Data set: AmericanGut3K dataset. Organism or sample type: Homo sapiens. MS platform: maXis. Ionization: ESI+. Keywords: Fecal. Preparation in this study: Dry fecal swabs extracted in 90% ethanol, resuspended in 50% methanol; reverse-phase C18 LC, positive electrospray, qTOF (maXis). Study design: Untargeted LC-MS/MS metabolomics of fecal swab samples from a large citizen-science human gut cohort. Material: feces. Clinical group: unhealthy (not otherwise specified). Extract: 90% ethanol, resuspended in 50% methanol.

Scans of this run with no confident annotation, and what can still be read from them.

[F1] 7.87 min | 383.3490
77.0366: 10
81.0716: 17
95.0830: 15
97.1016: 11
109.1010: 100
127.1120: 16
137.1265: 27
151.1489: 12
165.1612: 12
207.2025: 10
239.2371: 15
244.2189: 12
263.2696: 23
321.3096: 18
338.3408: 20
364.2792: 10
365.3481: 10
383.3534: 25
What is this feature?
Ion formula C24H47O3+; adduct and structure open. This scan alone may not settle the call.

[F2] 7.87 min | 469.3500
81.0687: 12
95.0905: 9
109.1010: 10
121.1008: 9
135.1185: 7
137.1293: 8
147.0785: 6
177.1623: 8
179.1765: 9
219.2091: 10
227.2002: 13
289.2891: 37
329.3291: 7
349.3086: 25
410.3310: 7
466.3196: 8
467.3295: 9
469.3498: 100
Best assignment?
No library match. Formula: undetermined. By mass alone: 121.1008 C9H13+, 109.1010 C8H13+.

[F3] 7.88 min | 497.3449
89.0587: 2
95.0842: 3
109.1047: 2
116.9981: 1
133.0869: 4
171.1346: 2
175.0990: 1
177.1115: 2
221.2357: 1
227.2009: 8 (C14H27O2+)
283.2629: 2 (C18H35O2+)
311.2956: 14 (C20H39O2+)
312.3016: 2
317.3199: 1 (C23H41+)
319.3120: 1
494.8172: 2
495.3245: 1
497.3466: 100 (C28H49O7+ precursor)
Identity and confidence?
Best ion formula, uncertain: C28H49O7+. This scan alone may not settle the call. Confidence 0.74.

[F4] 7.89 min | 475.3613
98.9862: 10
99.1172: 3
135.1118: 5
167.1804: 4
171.1373: 100 (C10H19O2+)
172.1408: 16
199.1687: 80 (C12H23O2+)
200.1727: 10
207.1316: 4
227.2036: 8
283.2624: 34 (C18H35O2+)
284.2685: 7
309.2724: 8
311.2948: 7 (C20H39O2+)
324.3247: 6
417.2943: 5
473.2764: 4
473.3298: 5
Identity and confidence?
Best ion formula, uncertain: C26H51O7+. This scan alone may not settle the call. Confidence 0.69.
Structure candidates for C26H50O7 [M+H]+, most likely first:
  11% 2-[2-[2-(2-octadecanoyloxyethoxy)ethoxy]ethoxy]acetic acid, CCCCCCCCCCCCCCCCCC(=O)OCCOCCOCCOCC(=O)O
  5% CCCCCCCCCCCCCCCC(CC(=O)OCC)OC1OC(C)C(O)C(O)C1O
  4% bhos#36, CC1OC(OCCCCCCCCCCCCCCCCCC(O)CC(=O)O)C(O)CC1O
  80% not listed

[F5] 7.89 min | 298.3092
87.0453: 3
97.1008: 5 (C7H13+)
137.1308: 5
159.1090: 4
164.1029: 4
187.1532: 3
222.2195: 4
242.2013: 4
256.2625: 100 (C16H34NO+ (loss of C3H6))
257.2681: 25
258.2682: 3
260.0442: 3
296.2910: 11
298.3104: 60 (C19H40NO+ precursor)
Annotation?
Likely formula C19H39NO ([M+H]+, ion C19H40NO+). This scan alone may not settle the call. Confidence 0.83.
Structure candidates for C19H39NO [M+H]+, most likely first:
  24% Hexadecanoic acid propylamide, CCCCCCCCCCCCCCCC(=O)NCCC
  5% Palmitoylisopropylamide, CCCCCCCCCCCCCCCC(=O)NC(C)C
  71% not listed

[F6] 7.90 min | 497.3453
87.0448: 2 (C4H7O2+)
89.0593: 9
124.0761: 1
133.0856: 7
155.1015: 2
171.1369: 4 (C10H19O2+)
177.1135: 6
221.1380: 2
227.1984: 3
267.2661: 2 (C18H35O+)
311.2940: 32 (C20H39O2+)
312.2974: 7
313.3021: 1
494.3153: 3
494.8199: 2
495.3243: 1
495.8188: 1
497.3441: 100 (C26H50NaO7+ precursor)
What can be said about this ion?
Best ion formula, uncertain: C26H50NaO7+. Confidence 0.57.

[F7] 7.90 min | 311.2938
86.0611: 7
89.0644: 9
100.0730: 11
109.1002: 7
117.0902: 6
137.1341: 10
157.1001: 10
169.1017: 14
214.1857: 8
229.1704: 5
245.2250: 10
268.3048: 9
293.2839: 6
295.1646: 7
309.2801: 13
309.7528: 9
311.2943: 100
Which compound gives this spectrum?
Likely formula C20H38O2 ([M+H]+, ion C20H39O2+).

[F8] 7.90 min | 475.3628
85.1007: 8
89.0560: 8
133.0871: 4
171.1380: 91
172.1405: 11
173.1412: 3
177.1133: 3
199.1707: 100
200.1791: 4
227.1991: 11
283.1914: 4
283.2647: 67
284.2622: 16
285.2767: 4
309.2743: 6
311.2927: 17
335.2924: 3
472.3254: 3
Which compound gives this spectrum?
Best ion formula, uncertain: C26H51O7+. This scan alone may not settle the call.

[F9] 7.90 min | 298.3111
83.0858: 4
85.1030: 4
89.0557: 3
97.1043: 7
154.1239: 4
173.1353: 3
215.1826: 3
229.1942: 7
248.0456: 3
256.2639: 100 (C16H34NO+ (loss of C3H6))
257.2652: 18
258.2253: 3
258.2717: 4
259.1982: 3
259.2759: 4
270.2680: 4
296.2917: 4
298.3091: 45 (C19H40NO+ precursor)
What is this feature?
Likely formula C19H39NO ([M+H]+, ion C19H40NO+). This scan alone may not settle the call. Confidence 0.84.
Structure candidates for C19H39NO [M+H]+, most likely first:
  24% Hexadecanoic acid propylamide, CCCCCCCCCCCCCCCC(=O)NCCC
  5% Palmitoylisopropylamide, CCCCCCCCCCCCCCCC(=O)NC(C)C
  71% not listed

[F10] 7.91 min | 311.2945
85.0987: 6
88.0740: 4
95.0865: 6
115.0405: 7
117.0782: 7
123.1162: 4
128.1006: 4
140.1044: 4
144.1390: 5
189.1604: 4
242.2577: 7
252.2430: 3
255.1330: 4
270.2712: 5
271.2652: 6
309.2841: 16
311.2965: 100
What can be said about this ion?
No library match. Formula: undetermined. By mass alone: 123.1162 C9H15+.

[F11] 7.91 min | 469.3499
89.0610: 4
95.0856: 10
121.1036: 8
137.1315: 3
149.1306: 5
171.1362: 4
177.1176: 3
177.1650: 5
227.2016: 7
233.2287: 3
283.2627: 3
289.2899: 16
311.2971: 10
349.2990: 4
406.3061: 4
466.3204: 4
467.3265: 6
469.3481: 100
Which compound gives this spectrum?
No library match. Formula: undetermined. By mass alone: 137.1315 C10H17+, 95.0856 C7H11+.

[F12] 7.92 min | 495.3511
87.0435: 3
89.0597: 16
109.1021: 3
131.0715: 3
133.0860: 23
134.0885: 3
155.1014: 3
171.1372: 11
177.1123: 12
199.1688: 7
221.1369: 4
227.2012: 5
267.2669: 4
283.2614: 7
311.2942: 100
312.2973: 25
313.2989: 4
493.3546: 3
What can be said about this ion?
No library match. Candidate ion formulas, none certain: C25H51O9+ 0.26. By mass alone: 89.0597 C4H9O2+.

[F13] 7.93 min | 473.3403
87.0453: 4
89.0594: 24
133.0856: 18
143.1061: 12 (C8H15O2+)
144.1112: 4
171.1373: 54 (C10H19O2+)
177.1130: 11
199.1698: 42 (C12H23O2+)
227.1998: 17 (C14H27O2+)
228.2036: 6
267.2724: 7
283.2634: 37 (C18H35O2+)
284.2684: 5
311.2953: 100 (C20H39O2+)
312.2990: 30
324.3242: 6
470.3549: 16
471.3474: 6
Best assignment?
Best ion formula, uncertain: C28H45N2O4+. This scan alone may not settle the call. Confidence 0.53.

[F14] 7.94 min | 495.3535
87.0451: 3
89.0596: 19
97.1010: 2
133.0867: 25
143.1075: 4
155.1013: 3
171.1409: 7
177.1102: 13
199.1682: 5 (C12H23O2+)
221.1401: 4
267.2684: 3
283.2583: 5
297.2853: 2
298.2867: 3
311.2944: 100 (C20H39O2+)
312.2977: 15
313.3042: 5
493.3492: 3
What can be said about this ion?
Best ion formula, uncertain: C24H52N2O6P+. This scan alone may not settle the call. Confidence 0.74.

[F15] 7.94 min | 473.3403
89.0597: 33
95.0854: 6 (C7H11+)
102.0671: 5
133.0857: 25
143.1056: 11 (C8H15O2+)
171.1373: 19 (C10H19O2+)
177.1115: 15
199.1679: 20 (C12H23O2+)
221.1377: 4
227.1998: 23 (C14H27O2+)
228.2021: 4
267.2690: 3
283.2632: 35 (C18H35O2+)
284.2667: 4
311.2937: 100 (C20H39O2+)
312.2985: 20
313.3011: 3
470.3525: 4
What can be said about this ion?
Best ion formula, uncertain: C28H45N2O4+. This scan alone may not settle the call. Confidence 0.59.
